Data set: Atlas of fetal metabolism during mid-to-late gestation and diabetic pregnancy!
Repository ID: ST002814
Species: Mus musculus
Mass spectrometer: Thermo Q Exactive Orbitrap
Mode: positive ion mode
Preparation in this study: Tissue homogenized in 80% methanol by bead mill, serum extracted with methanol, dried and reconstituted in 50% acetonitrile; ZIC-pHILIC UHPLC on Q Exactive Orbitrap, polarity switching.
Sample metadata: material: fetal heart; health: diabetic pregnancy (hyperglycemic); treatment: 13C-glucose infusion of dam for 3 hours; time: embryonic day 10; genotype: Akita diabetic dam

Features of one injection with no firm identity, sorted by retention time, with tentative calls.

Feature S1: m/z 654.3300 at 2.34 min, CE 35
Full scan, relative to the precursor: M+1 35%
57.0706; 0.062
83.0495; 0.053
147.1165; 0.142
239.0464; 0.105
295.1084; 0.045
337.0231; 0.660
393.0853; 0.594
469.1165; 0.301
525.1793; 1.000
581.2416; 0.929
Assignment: Likely CC(C)(C)c1ccc(OP2(=O)OCC3(CO2)COP(=O)(Oc2ccc(C(C)(C)C)cc2C(C)(C)C)OC3)c(C(C)(C)C)c1 (C33H50O8P2, [M+NH4]+). Likely class: Organic phosphoric acids and derivatives.
Structure candidates for C33H50O8P2 [M+NH4]+, most likely first: CC(C)(C)c1ccc(OP2(=O)OCC3(CO2)COP(=O)(Oc2ccc(C(C)(C)C)cc2C(C)(C)C)OC3)c(C(C)(C)C)c1 0.72; none of these 0.28

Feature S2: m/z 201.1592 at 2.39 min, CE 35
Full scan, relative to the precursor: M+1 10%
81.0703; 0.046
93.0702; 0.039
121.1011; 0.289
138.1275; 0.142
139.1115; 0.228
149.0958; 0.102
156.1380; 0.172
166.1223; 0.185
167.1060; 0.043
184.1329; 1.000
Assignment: Neutral losses: NH3 to 184.1329, H2O + NH3 to 166.1223, CH3NO to 156.1380. Peaks explained: 184.1329 C10H18NO2+, 166.1223 C10H16NO+, 139.1115 C9H15O+, 121.1011 C9H13+. [M+H]+ of C10H20N2O2; best candidate, uncertain: decanediamide, NC(=O)CCCCCCCCC(N)=O. Likely class: Fatty Acyls.
Structure candidates for C10H20N2O2 [M+H]+, most likely first: decanediamide, NC(=O)CCCCCCCCC(N)=O 0.63; 2-methylnonanediamide, CC(CCCCCCC(N)=O)C(N)=O 0.03; none of these 0.34

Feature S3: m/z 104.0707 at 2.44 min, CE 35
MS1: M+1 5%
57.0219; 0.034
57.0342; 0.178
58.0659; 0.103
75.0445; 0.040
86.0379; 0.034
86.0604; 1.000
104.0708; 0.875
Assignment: Neutral losses: H2O to 86.0604, CH2O2 to 58.0659. Peaks explained: 86.0604 C4H8NO+, 58.0659 C3H8N+, 57.0342 C3H5O+. [M+H]+ of C4H9NO2; a weak lead is 3-aminoisobutanoic acid, CC(CN)C(=O)O or something close to it.
Structure candidates for C4H9NO2 [M+H]+, most likely first: 3-aminoisobutanoic acid, CC(CN)C(=O)O 0.40; none of these 0.60

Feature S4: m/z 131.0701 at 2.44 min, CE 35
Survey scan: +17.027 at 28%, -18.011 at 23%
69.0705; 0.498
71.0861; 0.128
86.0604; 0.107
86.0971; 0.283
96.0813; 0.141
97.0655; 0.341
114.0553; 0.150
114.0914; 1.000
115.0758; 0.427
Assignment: Low-mass fragments fit 115.0758 C6H11O2+, 97.0655 C6H9O+, 96.0813 C6H10N+, 86.0604 C4H8NO+, 71.0861 C5H11+, 69.0705 C5H9+.

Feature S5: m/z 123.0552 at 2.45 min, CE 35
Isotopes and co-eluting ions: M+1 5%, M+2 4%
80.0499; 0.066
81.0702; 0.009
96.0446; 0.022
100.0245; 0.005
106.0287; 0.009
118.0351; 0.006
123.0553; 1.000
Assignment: Neutral losses: NH3 to 106.0287, HCN to 96.0446, HNCO to 80.0499. Fragments: 106.0287 C6H4NO+, 96.0446 C5H6NO+, 80.0499 C5H6N+. Likely Nicotinamide, NC(=O)c1cccnc1 (C6H6N2O, [M+H]+). Likely class: Pyridines and derivatives.
Structure candidates for C6H6N2O [M+H]+, most likely first: Nicotinamide, NC(=O)c1cccnc1 0.90; none of these 0.10

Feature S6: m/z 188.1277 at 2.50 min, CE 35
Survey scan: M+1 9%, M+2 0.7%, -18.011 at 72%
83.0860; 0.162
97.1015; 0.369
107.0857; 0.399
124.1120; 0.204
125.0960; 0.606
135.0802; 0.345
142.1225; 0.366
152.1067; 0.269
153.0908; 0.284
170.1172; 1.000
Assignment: Neutral losses: H2O to 170.1172, H2O + NH3 to 153.0908, 2 H2O to 152.1067, CH2O2 to 142.1225. Fragments: 170.1172 C9H16NO2+, 125.0960 C8H13O+, 107.0857 C8H11+, 97.1015 C7H13+. [M+H]+ of C9H17NO3; best candidate, uncertain: 9-amino-9-oxononanoic acid, NC(=O)CCCCCCCC(=O)O. Likely class: Fatty Acyls.
Structure candidates for C9H17NO3 [M+H]+, most likely first: 9-amino-9-oxononanoic acid, NC(=O)CCCCCCCC(=O)O 0.53; 8-amino-7-oxononanoic acid, CC(N)C(=O)CCCCCC(=O)O 0.07; 8-amino-2-methyl-8-oxooctanoic acid, CC(CCCCCC(N)=O)C(=O)O 0.05; none of these 0.35

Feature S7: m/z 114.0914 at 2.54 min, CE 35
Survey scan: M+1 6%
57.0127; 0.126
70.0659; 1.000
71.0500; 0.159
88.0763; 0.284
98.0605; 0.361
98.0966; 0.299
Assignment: Assigned ions: 98.0605 C5H8NO+, 70.0659 C4H8N+. Best ion formula, uncertain: C6H12NO+.
Structure candidates for C6H13NO2 [M+H-H2O]+, most likely first: 4-(2-Hydroxyethyl)morpholine, OCCN1CCOCC1 0.18; none of these 0.82

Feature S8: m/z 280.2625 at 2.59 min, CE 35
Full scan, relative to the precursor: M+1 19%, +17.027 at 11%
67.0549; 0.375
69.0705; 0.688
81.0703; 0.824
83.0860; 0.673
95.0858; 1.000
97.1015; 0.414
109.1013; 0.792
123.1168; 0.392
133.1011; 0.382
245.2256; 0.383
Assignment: Neutral losses: H2O + NH3 to 245.2256. Main product ions: 95.0858 C7H11+, 81.0703 C6H9+. Tentatively the lipid FA 18:2 amide (C18H33NO, [M+H]+).

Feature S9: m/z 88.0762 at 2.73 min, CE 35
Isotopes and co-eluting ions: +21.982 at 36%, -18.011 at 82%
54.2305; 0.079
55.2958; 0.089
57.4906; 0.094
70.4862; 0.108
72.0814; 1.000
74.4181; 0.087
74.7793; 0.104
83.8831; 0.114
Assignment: Best ion formula, uncertain: C4H10NO+.

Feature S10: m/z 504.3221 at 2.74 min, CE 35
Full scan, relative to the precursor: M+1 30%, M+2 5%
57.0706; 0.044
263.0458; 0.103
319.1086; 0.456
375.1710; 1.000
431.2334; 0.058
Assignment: Peaks explained: 375.1710 C21H28O4P+, 319.1086 C17H20O4P+, 263.0458 C13H12O4P+. [M+NH4]+ of C29H43O4P; best candidate, uncertain: CC(C)(C)c1cc2c(c(C(C)(C)C)c1)OP(=O)(O)Oc1c(cc(C(C)(C)C)cc1C(C)(C)C)C2.
Structure candidates for C29H43O4P [M+NH4]+, most likely first: CC(C)(C)c1cc2c(c(C(C)(C)C)c1)OP(=O)(O)Oc1c(cc(C(C)(C)C)cc1C(C)(C)C)C2 0.62; none of these 0.38

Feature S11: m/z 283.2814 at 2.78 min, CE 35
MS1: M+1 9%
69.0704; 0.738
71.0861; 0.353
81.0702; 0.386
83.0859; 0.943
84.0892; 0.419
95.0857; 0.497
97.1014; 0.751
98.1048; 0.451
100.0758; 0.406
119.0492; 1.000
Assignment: Composition C18H36NO+; not identified further. Likely class: Fatty Acyls. What was isolated is the M+1 isotope of that ion.

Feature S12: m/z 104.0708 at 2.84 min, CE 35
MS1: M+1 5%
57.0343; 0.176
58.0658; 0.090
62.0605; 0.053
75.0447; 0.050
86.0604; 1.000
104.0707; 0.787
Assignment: Neutral losses: H2O to 86.0604. Peaks explained: 86.0604 C4H8NO+, 58.0658 C3H8N+, 57.0343 C3H5O+. [M+H]+ of C4H9NO2; a weak lead is 3-aminoisobutanoic acid, CC(CN)C(=O)O or something close to it.
Structure candidates for C4H9NO2 [M+H]+, most likely first: 3-aminoisobutanoic acid, CC(CN)C(=O)O 0.40; none of these 0.60

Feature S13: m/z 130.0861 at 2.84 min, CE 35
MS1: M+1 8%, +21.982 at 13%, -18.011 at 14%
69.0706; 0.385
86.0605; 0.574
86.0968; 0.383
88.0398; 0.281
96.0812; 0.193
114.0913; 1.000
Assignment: Neutral losses: C3H6 to 88.0398, CO2 to 86.0968. Fragment formulas: 86.0968 C5H12N+, 86.0605 C4H8NO+, 69.0706 C5H9+. Composition C6H12NO2+; not identified further.

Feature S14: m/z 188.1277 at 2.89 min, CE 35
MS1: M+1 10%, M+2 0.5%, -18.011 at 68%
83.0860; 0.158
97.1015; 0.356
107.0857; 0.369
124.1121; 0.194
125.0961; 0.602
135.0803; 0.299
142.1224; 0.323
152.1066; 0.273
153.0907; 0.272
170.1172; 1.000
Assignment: Neutral losses: H2O to 170.1172, H2O + NH3 to 153.0907, 2 H2O to 152.1066, CH2O2 to 142.1224. Fragment formulas: 170.1172 C9H16NO2+, 125.0961 C8H13O+, 107.0857 C8H11+, 97.1015 C7H13+. [M+H]+ of C9H17NO3; best candidate, uncertain: 9-amino-9-oxononanoic acid, NC(=O)CCCCCCCC(=O)O. Likely class: Fatty Acyls.
Structure candidates for C9H17NO3 [M+H]+, most likely first: 9-amino-9-oxononanoic acid, NC(=O)CCCCCCCC(=O)O 0.53; 8-amino-7-oxononanoic acid, CC(N)C(=O)CCCCCC(=O)O 0.07; 8-amino-2-methyl-8-oxooctanoic acid, CC(CCCCCC(N)=O)C(=O)O 0.05; none of these 0.35

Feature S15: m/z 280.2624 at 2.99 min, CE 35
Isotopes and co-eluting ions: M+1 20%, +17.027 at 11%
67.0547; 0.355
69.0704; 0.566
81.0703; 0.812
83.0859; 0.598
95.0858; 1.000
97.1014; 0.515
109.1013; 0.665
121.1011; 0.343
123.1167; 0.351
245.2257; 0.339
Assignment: Neutral losses: H2O + NH3 to 245.2257. Fragments: 95.0858 C7H11+, 81.0703 C6H9+. Tentatively the lipid FA 18:2 amide (C18H33NO, [M+H]+).

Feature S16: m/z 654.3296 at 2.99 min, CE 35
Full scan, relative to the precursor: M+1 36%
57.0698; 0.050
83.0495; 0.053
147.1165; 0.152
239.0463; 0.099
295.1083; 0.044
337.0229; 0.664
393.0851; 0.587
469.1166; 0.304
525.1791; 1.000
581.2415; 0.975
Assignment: Fragment formulas: 581.2415 C29H43O8P2+, 525.1791 C25H35O8P2+, 337.0229 C11H15O8P2+. Likely CC(C)(C)c1ccc(OP2(=O)OCC3(CO2)COP(=O)(Oc2ccc(C(C)(C)C)cc2C(C)(C)C)OC3)c(C(C)(C)C)c1 (C33H50O8P2, [M+NH4]+). Likely class: Organic phosphoric acids and derivatives.
Structure candidates for C33H50O8P2 [M+NH4]+, most likely first: CC(C)(C)c1ccc(OP2(=O)OCC3(CO2)COP(=O)(Oc2ccc(C(C)(C)C)cc2C(C)(C)C)OC3)c(C(C)(C)C)c1 0.72; none of these 0.28

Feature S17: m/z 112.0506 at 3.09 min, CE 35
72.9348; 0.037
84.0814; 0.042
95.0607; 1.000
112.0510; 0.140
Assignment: Composition C4H6N3O+; not identified further. A better scan would help confirm this. Much of the strong signal is not assigned to this ion. The spectrum may be mixed.

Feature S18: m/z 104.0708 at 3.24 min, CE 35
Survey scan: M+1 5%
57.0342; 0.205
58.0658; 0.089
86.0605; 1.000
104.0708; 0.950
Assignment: Neutral losses: H2O to 86.0605. Fragment formulas: 86.0605 C4H8NO+, 58.0658 C3H8N+, 57.0342 C3H5O+. [M+H]+ of C4H9NO2; a weak lead is 3-aminoisobutanoic acid, CC(CN)C(=O)O or something close to it.
Structure candidates for C4H9NO2 [M+H]+, most likely first: 3-aminoisobutanoic acid, CC(CN)C(=O)O 0.40; none of these 0.60

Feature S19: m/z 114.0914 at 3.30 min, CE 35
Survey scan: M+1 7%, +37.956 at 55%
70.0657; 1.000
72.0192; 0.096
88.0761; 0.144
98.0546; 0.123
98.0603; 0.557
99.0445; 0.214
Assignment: Fragments: 98.0603 C5H8NO+, 88.0761 C4H10NO+, 70.0657 C4H8N+. Ion C6H12NO+, likely [M+H]+ of C6H11NO; structure open.
Structure candidates for C6H13NO2 [M+H-H2O]+, most likely first: 4-(2-Hydroxyethyl)morpholine, OCCN1CCOCC1 0.07; Leucine, CC(C)CC(N)C(=O)O 0.05; none of these 0.88

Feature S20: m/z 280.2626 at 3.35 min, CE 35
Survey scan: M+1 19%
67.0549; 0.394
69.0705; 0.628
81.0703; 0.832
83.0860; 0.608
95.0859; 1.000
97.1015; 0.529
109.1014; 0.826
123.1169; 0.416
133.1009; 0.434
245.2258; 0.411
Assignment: Neutral losses: H2O + NH3 to 245.2258. Assigned ions: 109.1014 C8H13+, 95.0859 C7H11+, 81.0703 C6H9+, 69.0705 C5H9+. Tentatively the lipid FA 18:2 amide (C18H33NO, [M+H]+).

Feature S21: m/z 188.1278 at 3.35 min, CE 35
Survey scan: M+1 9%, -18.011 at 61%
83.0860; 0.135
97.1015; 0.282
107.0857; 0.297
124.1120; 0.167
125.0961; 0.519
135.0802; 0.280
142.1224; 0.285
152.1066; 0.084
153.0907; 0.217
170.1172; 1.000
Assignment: Neutral losses: H2O to 170.1172, H2O + NH3 to 153.0907, CH2O2 to 142.1224, CH2O2 + H2O to 124.1120. Peaks explained: 170.1172 C9H16NO2+, 142.1224 C8H16NO+, 125.0961 C8H13O+, 107.0857 C8H11+. [M+H]+ of C9H17NO3; best candidate, uncertain: 9-amino-9-oxononanoic acid, NC(=O)CCCCCCCC(=O)O.
Structure candidates for C9H17NO3 [M+H]+, most likely first: 9-amino-9-oxononanoic acid, NC(=O)CCCCCCCC(=O)O 0.53; 8-amino-7-oxononanoic acid, CC(N)C(=O)CCCCCC(=O)O 0.07; 8-amino-2-methyl-8-oxooctanoic acid, CC(CCCCCC(N)=O)C(=O)O 0.05; none of these 0.35

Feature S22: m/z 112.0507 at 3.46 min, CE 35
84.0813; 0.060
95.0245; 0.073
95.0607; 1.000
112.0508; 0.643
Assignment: Ion C4H6N3O+, likely [M+H]+ of C4H5N3O; structure open. Much of the strong signal is not assigned to this ion. The spectrum may be mixed.

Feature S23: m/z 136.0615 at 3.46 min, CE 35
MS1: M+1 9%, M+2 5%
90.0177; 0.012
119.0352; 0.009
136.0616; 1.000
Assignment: Neutral losses: NH3 to 119.0352. Composition C5H6N5+; not identified further.

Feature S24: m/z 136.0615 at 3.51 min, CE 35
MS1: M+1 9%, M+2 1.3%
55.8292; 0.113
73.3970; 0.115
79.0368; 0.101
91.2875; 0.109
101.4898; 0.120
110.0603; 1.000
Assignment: Composition C5H6N5+; not identified further. A better scan would help confirm this. Much of the strong signal is not assigned to this ion.

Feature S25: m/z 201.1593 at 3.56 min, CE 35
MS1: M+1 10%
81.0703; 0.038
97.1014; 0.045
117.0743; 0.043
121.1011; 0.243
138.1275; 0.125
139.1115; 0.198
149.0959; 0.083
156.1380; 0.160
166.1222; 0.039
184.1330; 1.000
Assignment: Neutral losses: NH3 to 184.1330, CH3NO to 156.1380. [M+H]+ of C10H20N2O2; best candidate, uncertain: decanediamide, NC(=O)CCCCCCCCC(N)=O. Likely class: Fatty Acyls.
Structure candidates for C10H20N2O2 [M+H]+, most likely first: decanediamide, NC(=O)CCCCCCCCC(N)=O 0.63; 2-methylnonanediamide, CC(CCCCCCC(N)=O)C(N)=O 0.03; none of these 0.34

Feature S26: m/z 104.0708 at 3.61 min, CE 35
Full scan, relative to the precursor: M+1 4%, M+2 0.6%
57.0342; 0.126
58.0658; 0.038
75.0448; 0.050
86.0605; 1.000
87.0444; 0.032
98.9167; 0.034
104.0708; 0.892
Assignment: Neutral losses: H2O to 86.0605. Peaks explained: 86.0605 C4H8NO+, 75.0448 C3H7O2+, 57.0342 C3H5O+. [M+H]+ of C4H9NO2; a weak lead is 3-aminoisobutanoic acid, CC(CN)C(=O)O or something close to it.
Structure candidates for C4H9NO2 [M+H]+, most likely first: 3-aminoisobutanoic acid, CC(CN)C(=O)O 0.40; none of these 0.60

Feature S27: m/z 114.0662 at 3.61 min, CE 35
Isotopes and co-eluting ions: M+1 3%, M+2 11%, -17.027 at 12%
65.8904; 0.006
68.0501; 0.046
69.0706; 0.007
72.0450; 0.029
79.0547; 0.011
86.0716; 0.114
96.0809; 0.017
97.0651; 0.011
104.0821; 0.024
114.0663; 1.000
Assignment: Neutral losses: CO to 86.0716. Peaks explained: 86.0716 C3H8N3+, 72.0450 C3H6NO+. [M+H]+ of C4H7N3O; a weak lead is Creatinine, CN1CC(=O)NC1=N or something close to it. Likely class: Carboxylic acids and derivatives.
Structure candidates, most likely first: Creatinine, CN1CC(=O)NC1=N as [M+H]+ 0.26; Creatine, CN(CC(=O)O)C(=N)N as [M+H-H2O]+ 0.07; none of these 0.67

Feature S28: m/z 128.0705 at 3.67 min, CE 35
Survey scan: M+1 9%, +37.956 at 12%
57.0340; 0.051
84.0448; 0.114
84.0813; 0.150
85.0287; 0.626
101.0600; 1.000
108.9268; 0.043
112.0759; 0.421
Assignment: Neutral losses: HCN to 101.0600, CO2 to 84.0813. Fragment formulas: 101.0600 C5H9O2+, 85.0287 C4H5O2+, 84.0813 C5H10N+. Best ion formula, uncertain: C6H10NO2+.

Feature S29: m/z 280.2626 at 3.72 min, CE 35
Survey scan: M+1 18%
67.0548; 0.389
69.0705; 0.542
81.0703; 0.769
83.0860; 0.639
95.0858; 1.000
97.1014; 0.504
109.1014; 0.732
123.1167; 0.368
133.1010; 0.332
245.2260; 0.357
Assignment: Neutral losses: H2O + NH3 to 245.2260. Fragment formulas: 109.1014 C8H13+, 97.1014 C7H13+, 95.0858 C7H11+, 83.0860 C6H11+, 81.0703 C6H9+, 69.0705 C5H9+. Tentatively the lipid FA 18:2 amide (C18H33NO, [M+H]+).

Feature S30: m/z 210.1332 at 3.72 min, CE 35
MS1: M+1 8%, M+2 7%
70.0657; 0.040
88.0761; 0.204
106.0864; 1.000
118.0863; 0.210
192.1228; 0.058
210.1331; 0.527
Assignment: Fragments: 118.0863 C5H12NO2+, 106.0864 C4H12NO2+. Likely bis-tris, OCCN(CCO)C(CO)(CO)CO (C8H19NO5, [M+H]+). Likely class: Organonitrogen compounds.
Structure candidates for C8H19NO5 [M+H]+, most likely first: bis-tris, OCCN(CCO)C(CO)(CO)CO 0.87; none of these 0.13

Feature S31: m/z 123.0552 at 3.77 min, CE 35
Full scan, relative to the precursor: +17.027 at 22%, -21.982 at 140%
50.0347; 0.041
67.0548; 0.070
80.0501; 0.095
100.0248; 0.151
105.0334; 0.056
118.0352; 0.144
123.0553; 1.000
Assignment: Neutral losses: HNCO to 80.0501. Main product ions: 80.0501 C5H6N+, 67.0548 C5H7+. Best ion formula, uncertain: C6H7N2O+.

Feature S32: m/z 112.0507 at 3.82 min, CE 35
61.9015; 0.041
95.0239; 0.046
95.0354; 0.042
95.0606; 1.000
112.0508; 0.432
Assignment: Composition C4H6N3O+; not identified further. A better scan would help confirm this. Much of the strong signal is not assigned to this ion. The spectrum may be mixed.

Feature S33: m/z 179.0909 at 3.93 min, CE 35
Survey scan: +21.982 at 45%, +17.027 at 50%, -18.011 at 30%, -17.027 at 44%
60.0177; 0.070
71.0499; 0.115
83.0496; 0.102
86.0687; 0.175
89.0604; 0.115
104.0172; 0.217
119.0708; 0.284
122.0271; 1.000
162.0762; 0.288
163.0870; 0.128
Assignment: Neutral losses: C2H4O2 to 119.0708. Assigned ions: 119.0708 C5H11O3+, 89.0604 C4H9O2+, 83.0496 C5H7O+, 71.0499 C4H7O+. Ion C7H15O5+, likely [M+H]+ of C7H14O5; structure open. Much of the strong signal is not assigned to this ion.

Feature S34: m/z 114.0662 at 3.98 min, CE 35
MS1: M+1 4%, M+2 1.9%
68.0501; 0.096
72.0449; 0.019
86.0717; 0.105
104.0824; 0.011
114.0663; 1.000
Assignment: Neutral losses: CO to 86.0717. Main product ions: 86.0717 C3H8N3+, 72.0449 C3H6NO+. [M+H]+ of C4H7N3O; best candidate, uncertain: Creatinine, CN1CC(=O)NC1=N. Likely class: Carboxylic acids and derivatives.
Structure candidates, most likely first: Creatinine, CN1CC(=O)NC1=N as [M+H]+ 0.59; Creatine, CN(CC(=O)O)C(=N)N as [M+H-H2O]+ 0.05; none of these 0.36
